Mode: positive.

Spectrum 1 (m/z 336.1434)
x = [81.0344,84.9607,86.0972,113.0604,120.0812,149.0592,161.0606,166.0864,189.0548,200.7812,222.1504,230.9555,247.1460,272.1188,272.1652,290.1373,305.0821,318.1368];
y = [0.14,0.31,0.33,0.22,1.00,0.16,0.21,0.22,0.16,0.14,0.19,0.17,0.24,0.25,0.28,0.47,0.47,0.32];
Low-mass fragments fit 120.0812 C8H10N+, 113.0604 C6H9O2+, 86.0972 C5H12N+, 81.0344 C5H5O+. Retention 10.9 min.

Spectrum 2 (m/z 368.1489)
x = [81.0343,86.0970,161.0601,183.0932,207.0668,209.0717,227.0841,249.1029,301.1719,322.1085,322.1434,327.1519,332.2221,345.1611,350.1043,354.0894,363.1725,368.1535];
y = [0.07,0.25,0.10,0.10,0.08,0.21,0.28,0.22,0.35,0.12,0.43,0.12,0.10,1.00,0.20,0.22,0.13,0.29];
Precursor loses C2H6O to 322.1085. Low-mass fragments fit 86.0970 C5H12N+, 81.0343 C5H5O+. Retention 10.9 min.

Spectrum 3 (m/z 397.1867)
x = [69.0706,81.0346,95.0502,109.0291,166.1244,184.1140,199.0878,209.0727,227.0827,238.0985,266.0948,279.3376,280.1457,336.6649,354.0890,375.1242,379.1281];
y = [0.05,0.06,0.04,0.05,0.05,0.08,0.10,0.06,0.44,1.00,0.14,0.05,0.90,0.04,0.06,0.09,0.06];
Formula candidates: C21H25N4O4+ 0.67. The first would be C21H24N4O4 as [M+H]+. If C21H25N4O4+: main product ions: 280.1457 C17H18N3O+, 238.0985 C14H12N3O+, 227.0827 C13H11N2O2+, 209.0727 C13H9N2O+, 199.0878 C12H11N2O+, 166.1244 C10H16NO+, 109.0291 C6H5O2+, 95.0502 C6H7O+, 81.0346 C5H5O+, 69.0706 C5H9+. Retention 10.9 min.

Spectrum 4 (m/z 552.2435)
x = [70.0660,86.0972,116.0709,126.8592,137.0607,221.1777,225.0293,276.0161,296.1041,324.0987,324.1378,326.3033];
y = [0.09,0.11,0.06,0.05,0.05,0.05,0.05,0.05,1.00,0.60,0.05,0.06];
Low-mass fragments fit 137.0607 C8H9O2+, 116.0709 C5H10NO2+, 86.0972 C5H12N+, 70.0660 C4H8N+. Retention 10.9 min.

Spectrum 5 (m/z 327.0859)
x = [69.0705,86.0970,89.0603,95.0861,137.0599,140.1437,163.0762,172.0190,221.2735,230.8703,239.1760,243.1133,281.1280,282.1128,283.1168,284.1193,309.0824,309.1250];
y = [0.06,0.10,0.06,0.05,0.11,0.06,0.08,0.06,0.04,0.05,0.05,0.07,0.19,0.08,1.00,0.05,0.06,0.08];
Low-mass fragments fit 89.0603 C4H9O2+, 86.0970 C5H12N+, 69.0705 C5H9+. Retention 10.9 min.

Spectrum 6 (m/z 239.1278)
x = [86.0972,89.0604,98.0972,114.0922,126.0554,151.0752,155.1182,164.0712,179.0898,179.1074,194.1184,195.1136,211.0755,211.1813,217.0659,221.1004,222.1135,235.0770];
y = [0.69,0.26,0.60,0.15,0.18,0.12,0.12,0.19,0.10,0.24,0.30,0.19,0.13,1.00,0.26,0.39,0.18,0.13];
Precursor loses C2H4O2 to 179.1074. Low-mass fragments fit 114.0922 C6H12NO+, 98.0972 C6H12N+, 89.0604 C4H9O2+, 86.0972 C5H12N+. Retention 11.0 min.

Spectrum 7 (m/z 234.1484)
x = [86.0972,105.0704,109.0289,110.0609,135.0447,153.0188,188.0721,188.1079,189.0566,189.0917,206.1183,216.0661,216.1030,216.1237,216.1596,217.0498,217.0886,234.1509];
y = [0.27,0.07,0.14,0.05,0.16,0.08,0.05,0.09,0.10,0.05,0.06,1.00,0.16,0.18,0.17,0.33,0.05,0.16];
Best ion formula, uncertain: C14H20NO2+. The call may need more than this one scan. Retention 11.0 min.

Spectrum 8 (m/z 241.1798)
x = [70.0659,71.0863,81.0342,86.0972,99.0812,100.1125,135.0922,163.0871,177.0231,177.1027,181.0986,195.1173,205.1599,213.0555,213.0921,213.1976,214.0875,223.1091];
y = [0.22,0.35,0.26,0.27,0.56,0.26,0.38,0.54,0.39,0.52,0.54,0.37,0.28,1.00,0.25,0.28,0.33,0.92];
Precursor loses 2 H2O to 205.1599. Low-mass fragments fit 99.0812 C6H11O+, 81.0342 C5H5O+, 71.0863 C5H11+. Retention 11.0 min.

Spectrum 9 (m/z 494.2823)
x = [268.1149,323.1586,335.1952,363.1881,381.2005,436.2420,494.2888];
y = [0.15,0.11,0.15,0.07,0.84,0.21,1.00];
Ion C23H41N3NaO7+, likely [M+Na]+ of C23H41N3O7; structure open. This ion alone may not settle the call. (p = 0.87). Retention 11.0 min.
Assigned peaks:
  494.2888 C23H41N3NaO7+ precursor
  436.2420 C20H35N3NaO6+ (C3H6O lost)
  381.2005 C17H30N2NaO6+ (C6H11NO lost)
  335.1952 C16H28N2NaO4+ (C7H13NO3 lost)
  323.1586 C14H24N2NaO5+ (C9H17NO2 lost)
  268.1149 C8H18N3O7+

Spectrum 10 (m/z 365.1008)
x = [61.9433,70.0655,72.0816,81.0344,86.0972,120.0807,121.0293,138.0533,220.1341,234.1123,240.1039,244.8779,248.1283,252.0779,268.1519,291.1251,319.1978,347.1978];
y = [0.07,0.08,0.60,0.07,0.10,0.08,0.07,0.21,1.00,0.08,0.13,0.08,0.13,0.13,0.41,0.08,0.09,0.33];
Low-mass fragments fit 120.0807 C8H10N+, 86.0972 C5H12N+, 81.0344 C5H5O+, 72.0816 C4H10N+, 70.0655 C4H8N+. Retention 11.0 min.

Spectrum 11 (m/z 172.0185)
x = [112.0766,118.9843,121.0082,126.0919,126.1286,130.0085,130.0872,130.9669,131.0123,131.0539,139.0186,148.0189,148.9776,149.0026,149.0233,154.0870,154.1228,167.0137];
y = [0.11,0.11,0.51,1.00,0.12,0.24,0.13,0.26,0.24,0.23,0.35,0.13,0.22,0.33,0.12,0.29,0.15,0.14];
Precursor loses C2H2O to 130.0085. Retention 11.0 min.

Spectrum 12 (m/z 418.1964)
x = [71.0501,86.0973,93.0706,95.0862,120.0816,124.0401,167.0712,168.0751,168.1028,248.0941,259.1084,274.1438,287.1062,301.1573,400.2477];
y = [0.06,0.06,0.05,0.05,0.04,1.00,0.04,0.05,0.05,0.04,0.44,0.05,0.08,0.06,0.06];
Low-mass fragments fit 124.0401 C6H6NO2+, 86.0973 C5H12N+. Retention 11.0 min.

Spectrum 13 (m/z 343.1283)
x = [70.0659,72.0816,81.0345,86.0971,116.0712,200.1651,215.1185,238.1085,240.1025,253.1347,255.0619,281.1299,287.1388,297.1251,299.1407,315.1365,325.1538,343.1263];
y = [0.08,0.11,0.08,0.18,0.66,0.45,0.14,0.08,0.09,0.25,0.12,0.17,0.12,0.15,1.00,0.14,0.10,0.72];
Precursor loses CO2 to 299.1407, CH2O2 to 297.1251. Low-mass fragments fit 116.0712 C5H10NO2+, 86.0971 C5H12N+, 81.0345 C5H5O+, 72.0816 C4H10N+, 70.0659 C4H8N+. Retention 11.0 min.

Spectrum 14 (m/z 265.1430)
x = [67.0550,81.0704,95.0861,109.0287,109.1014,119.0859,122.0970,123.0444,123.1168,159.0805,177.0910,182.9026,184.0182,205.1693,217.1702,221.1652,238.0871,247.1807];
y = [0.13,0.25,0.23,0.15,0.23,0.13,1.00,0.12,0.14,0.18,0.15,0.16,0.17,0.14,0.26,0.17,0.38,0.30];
Best ion formula, uncertain: C15H21O4+. Retention 11.1 min.

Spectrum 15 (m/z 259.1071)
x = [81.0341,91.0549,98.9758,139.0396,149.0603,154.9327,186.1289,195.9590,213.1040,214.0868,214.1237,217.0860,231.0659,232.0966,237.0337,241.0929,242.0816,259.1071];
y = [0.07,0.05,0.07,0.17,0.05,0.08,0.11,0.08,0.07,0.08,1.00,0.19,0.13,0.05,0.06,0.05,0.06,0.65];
Low-mass fragments fit 139.0396 C7H7O3+, 91.0549 C7H7+, 81.0341 C5H5O+. Retention 11.1 min.

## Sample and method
Source given for the study: cereal vinegar sediment (food)
MS platform: Q Exactive HF-X
Run details: extract: 80% methanol; method: positive mode, HSS T3, Q Exactive HF-X; material: cereal vinegar sediment
Data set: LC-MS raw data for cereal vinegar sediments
Tags: cereal vinegar sediment, LC-MS
